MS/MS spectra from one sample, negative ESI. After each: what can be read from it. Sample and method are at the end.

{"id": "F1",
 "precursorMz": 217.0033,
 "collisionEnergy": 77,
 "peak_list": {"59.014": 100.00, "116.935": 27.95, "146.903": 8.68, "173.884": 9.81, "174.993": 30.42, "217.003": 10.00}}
Best ion formula, uncertain: C4H9O8S-. This ion alone may not settle the call. (p = 0.71). Elutes at 6.8 min.
Annotated peaks: 59.014 = C2H3O2- | 217.003 = C4H9O8S- precursor

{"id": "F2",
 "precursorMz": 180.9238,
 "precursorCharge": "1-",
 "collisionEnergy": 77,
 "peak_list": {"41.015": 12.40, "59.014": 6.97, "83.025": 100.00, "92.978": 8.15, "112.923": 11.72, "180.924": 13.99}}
Not annotated. Elutes at 6.8 min.

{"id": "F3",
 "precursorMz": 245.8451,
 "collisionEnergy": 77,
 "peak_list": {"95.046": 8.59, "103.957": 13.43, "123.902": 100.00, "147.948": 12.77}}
Likely inorganic or metal-containing ion. (p = 0.80). Elutes at 6.8 min.

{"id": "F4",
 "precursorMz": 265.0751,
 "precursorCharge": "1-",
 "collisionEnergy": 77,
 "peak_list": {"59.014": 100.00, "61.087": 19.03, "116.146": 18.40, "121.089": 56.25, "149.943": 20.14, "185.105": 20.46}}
The ion is C10H17O6S-. A better scan would help confirm this. Much of the strong signal is not assigned to this ion. Elutes at 6.9 min.

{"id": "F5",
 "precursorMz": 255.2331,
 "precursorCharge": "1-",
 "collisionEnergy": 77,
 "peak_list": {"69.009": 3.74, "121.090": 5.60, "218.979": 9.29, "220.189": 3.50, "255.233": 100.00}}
The ion is C16H31O2-. Elutes at 6.9 min.

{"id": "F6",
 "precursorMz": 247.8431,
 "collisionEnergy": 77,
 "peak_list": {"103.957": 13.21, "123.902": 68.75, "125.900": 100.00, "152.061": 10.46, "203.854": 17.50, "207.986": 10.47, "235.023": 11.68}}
Likely inorganic or metal-containing ion. (p = 0.80). Elutes at 6.9 min.

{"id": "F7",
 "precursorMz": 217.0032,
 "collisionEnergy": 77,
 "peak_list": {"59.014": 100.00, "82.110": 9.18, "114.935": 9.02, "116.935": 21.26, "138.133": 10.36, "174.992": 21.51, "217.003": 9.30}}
Best ion formula, uncertain: C4H9O8S-. This ion alone may not settle the call. (p = 0.70). Elutes at 6.9 min.
Annotated peaks: 59.014 = C2H3O2- | 174.992 = C2H7O7S- loss of C2H2O | 217.003 = C4H9O8S- precursor

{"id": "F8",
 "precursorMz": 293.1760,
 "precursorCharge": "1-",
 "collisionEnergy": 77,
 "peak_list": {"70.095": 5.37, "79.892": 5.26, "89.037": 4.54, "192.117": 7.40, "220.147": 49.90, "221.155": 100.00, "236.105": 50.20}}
Candidate ion formulas, none certain: C17H25O4- 0.90. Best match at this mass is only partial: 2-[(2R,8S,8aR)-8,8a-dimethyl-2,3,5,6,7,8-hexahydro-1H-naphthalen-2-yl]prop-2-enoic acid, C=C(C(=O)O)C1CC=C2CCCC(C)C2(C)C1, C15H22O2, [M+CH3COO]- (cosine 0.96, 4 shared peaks). Elutes at 6.9 min.

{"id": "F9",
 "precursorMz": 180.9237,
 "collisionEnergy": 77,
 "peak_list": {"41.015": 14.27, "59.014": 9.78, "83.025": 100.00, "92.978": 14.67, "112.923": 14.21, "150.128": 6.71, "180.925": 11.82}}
Unassigned. Elutes at 6.9 min.

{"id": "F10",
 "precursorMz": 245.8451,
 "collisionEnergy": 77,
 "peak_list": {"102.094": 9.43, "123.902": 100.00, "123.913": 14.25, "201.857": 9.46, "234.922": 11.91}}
Likely inorganic or metal-containing ion. (p = 0.65). Elutes at 6.9 min.

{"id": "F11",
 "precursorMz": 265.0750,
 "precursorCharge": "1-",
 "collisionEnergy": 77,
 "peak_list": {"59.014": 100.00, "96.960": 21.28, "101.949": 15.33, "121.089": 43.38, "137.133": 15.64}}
Ion C10H17O6S-, likely [M-H]- of C10H18O6S; structure open. A better scan would help confirm this. (p = 0.80). Elutes at 6.9 min.
Annotated peaks: 59.014 = C2H3O2- | 96.960 = HO4S-

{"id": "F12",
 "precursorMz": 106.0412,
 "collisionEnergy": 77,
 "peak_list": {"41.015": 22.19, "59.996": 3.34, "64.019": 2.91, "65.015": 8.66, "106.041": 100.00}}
Ion C5H4N3-, likely [M-H]- of C5H5N3; structure open. (p = 0.90). Elutes at 6.9 min.
Candidates for C5H5N3 [M-H]-, with the chance of each: 5-ethynyl-1H-imidazol-2-amine, C#Cc1cnc(N)[nH]1: 0.11 | CC(CC#N)=NC#N (in silico): 0.04 | none of these: 0.85
Annotated peaks: 64.019 = C4H2N- loss of CH2N2 | 65.015 = C3HN2- loss of C2H3N | 106.041 = C5H4N3- precursor

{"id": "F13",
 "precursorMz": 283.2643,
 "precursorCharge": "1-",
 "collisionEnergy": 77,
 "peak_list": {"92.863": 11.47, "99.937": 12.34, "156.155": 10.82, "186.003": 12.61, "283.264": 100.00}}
Best ion formula, uncertain: C18H35O2-. Elutes at 6.9 min.

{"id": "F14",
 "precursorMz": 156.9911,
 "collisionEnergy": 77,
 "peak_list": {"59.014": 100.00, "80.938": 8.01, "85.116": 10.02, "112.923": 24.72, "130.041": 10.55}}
Precursor loses H3PO4 to 59.014. Elutes at 6.9 min.

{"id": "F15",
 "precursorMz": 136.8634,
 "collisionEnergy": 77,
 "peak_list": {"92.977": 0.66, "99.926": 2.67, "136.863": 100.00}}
Likely inorganic or metal-containing ion. A better scan would help confirm this. (p = 0.78). Elutes at 7.0 min.

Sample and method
Acquired on: Thermo Orbitrap Exploris 240
Run type: pooled QC
This injection: material: Bacterial cells
Project: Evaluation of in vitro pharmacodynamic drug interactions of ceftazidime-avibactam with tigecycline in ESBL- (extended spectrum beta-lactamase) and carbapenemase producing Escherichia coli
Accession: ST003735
